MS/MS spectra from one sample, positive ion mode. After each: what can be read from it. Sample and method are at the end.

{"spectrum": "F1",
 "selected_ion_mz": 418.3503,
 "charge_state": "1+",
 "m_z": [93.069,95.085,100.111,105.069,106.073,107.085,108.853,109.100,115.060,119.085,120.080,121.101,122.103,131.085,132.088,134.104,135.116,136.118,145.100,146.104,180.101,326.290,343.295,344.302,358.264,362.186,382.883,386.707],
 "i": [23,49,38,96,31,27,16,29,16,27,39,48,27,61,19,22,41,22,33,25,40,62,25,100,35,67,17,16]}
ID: Low-mass fragments fit 145.100 C11H13+, 135.116 C10H15+, 131.085 C10H11+, 121.101 C9H13+, 120.080 C8H10N+, 119.085 C9H11+, 109.100 C8H13+, 107.085 C8H11+, 105.069 C8H9+, 100.111 C6H14N+, 95.085 C7H11+, 93.069 C7H9+. Possible markers: 120.080 (phenylalanine immonium). RT = 1747 s

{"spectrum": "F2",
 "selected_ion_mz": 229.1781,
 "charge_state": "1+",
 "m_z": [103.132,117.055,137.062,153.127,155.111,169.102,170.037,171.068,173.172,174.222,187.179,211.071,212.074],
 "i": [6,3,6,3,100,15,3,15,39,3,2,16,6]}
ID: The ion is C13H25O3+. This scan alone may not settle the call. Some main peaks are unassigned, so the spectrum may be mixed. RT = 1749 s

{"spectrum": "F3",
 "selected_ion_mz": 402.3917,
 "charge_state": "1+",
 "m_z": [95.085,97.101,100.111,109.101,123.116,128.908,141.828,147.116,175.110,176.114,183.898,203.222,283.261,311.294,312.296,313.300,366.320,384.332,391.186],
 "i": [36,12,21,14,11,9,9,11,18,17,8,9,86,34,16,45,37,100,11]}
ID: Low-mass fragments fit 147.116 C11H15+, 123.116 C9H15+, 109.101 C8H13+, 100.111 C6H14N+, 97.101 C7H13+, 95.085 C7H11+. RT = 1758 s

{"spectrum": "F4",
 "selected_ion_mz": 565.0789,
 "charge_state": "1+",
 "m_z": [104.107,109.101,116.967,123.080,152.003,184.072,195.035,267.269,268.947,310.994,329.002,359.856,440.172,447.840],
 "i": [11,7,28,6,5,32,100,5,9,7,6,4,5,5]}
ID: Low-mass fragments fit 123.080 C8H11O+, 104.107 C5H14NO+. RT = 1766 s

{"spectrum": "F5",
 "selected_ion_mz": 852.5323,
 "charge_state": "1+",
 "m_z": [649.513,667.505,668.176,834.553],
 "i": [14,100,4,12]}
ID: C46H79NO11P+; most likely C46H78NO11P as [M+H]+. No structure assigned. This scan alone may not settle the call. RT = 1771 s

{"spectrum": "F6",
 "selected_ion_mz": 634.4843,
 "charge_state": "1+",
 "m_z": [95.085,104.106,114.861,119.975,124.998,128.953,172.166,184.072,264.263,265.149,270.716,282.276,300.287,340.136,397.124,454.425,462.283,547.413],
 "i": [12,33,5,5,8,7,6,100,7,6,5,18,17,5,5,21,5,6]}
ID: Mass differences fit C6H12O6 to 454.425. Low-mass fragments fit 104.106 C5H14NO+, 95.085 C7H11+. Possible markers: 104.106 (choline). RT = 1782 s

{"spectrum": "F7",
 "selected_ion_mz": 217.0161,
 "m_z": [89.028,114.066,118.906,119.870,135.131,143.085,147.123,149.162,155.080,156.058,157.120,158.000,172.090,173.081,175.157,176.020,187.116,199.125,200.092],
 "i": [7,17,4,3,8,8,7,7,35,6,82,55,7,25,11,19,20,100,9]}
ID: Not annotated. RT = 1827 s

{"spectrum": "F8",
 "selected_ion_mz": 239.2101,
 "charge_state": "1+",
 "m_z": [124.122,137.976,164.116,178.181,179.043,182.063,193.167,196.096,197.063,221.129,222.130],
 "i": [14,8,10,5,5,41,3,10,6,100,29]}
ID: The ion is C14H27N2O+. This scan alone may not settle the call. Some main peaks are unassigned, so the spectrum may be mixed. RT = 1841 s

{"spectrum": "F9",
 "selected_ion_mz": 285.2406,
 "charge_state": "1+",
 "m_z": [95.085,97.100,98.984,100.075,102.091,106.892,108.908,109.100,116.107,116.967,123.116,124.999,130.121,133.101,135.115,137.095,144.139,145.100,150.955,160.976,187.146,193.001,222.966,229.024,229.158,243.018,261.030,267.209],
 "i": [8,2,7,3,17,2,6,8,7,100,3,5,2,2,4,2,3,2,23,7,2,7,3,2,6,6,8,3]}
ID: Low-mass fragments fit 109.100 C8H13+, 95.085 C7H11+. RT = 1844 s

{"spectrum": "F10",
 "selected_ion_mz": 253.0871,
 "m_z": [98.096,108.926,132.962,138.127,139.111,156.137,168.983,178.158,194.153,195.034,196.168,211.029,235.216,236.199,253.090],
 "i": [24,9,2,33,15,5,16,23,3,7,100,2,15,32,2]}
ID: Low-mass fragments fit 139.111 C9H15O+. RT = 1861 s

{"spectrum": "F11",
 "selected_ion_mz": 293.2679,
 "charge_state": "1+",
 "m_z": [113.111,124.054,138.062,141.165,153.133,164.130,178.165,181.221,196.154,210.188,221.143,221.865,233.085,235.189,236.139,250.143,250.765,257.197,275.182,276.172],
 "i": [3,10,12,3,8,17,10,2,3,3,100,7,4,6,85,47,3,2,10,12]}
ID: The ion is C17H33N4+. This scan alone may not settle the call. Some main peaks are unassigned, so the spectrum may be mixed. RT = 1865 s

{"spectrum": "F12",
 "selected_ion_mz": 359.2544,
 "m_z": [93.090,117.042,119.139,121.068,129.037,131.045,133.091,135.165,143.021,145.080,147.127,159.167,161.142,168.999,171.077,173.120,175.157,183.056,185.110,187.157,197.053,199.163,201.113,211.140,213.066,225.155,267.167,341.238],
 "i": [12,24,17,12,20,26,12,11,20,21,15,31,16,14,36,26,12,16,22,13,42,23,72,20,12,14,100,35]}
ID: The ion is C23H35O3+. This scan alone may not settle the call. Some main peaks are unassigned, so the spectrum may be mixed. RT = 1869 s

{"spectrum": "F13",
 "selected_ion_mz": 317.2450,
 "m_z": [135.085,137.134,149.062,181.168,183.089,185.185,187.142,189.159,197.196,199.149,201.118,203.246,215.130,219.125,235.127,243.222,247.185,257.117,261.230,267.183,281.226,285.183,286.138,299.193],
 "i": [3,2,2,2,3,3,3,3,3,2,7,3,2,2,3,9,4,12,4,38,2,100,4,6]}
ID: The ion is C21H33O2+. This scan alone may not settle the call. Some main peaks are unassigned, so the spectrum may be mixed. RT = 1878 s

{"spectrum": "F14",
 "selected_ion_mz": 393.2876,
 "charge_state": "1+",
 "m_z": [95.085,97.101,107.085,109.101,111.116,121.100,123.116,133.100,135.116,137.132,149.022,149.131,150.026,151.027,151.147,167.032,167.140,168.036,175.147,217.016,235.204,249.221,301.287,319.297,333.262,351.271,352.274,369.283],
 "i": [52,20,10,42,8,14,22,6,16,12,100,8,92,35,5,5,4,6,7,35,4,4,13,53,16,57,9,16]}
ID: Low-mass fragments fit 149.131 C11H17+, 137.132 C10H17+, 135.116 C10H15+, 133.100 C10H13+, 123.116 C9H15+, 121.100 C9H13+, 111.116 C8H15+, 109.101 C8H13+, 107.085 C8H11+, 97.101 C7H13+, 95.085 C7H11+. RT = 1883 s

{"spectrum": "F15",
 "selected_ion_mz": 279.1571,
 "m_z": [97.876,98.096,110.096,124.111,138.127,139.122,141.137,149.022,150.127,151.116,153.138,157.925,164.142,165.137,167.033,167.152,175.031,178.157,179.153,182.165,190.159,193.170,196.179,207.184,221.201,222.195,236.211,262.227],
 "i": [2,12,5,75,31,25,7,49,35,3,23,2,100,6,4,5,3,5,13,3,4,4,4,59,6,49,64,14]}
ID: Tentative composition C16H23O4+. Some main peaks are unassigned, so the spectrum may be mixed. RT = 1886 s

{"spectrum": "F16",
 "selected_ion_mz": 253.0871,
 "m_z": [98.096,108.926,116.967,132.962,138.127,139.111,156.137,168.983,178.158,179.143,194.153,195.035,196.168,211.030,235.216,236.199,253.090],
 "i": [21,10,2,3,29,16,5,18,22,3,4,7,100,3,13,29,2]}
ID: Low-mass fragments fit 139.111 C9H15O+. RT = 1923 s

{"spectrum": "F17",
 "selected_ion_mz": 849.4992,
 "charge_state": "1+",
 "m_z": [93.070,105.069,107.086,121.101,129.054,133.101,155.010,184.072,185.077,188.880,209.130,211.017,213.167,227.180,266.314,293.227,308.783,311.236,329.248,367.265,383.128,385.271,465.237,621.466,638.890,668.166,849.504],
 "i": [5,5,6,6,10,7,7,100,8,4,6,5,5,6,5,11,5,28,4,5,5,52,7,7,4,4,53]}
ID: Low-mass fragments fit 129.054 C6H9O3+, 121.101 C9H13+. RT = 1928 s

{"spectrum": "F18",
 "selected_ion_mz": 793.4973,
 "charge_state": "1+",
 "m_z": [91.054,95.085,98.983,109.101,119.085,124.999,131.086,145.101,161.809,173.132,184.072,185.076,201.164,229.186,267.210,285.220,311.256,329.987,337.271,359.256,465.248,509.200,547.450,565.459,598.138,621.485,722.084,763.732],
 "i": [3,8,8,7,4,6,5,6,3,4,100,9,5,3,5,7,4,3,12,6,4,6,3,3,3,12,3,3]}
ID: Low-mass fragments fit 145.101 C11H13+, 109.101 C8H13+, 95.085 C7H11+. RT = 1940 s

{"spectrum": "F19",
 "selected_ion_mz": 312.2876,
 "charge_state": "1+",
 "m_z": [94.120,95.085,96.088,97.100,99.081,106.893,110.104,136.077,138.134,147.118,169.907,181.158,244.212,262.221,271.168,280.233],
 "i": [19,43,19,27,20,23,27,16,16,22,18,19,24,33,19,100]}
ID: Tentative composition C19H38NO2+. RT = 1943 s

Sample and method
Sample origin: Mus musculus
Study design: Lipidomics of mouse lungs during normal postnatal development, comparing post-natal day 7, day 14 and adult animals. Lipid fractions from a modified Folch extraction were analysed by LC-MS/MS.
This injection: method: LC-MS/MS lipidomics, HSS T3 column, Velos Orbitrap, positive mode; material: lung; strain: C57BL/6J
Data set: Lipidomics reveals dramatic lipid compositional changes in the maturing postnatal lung
Tags: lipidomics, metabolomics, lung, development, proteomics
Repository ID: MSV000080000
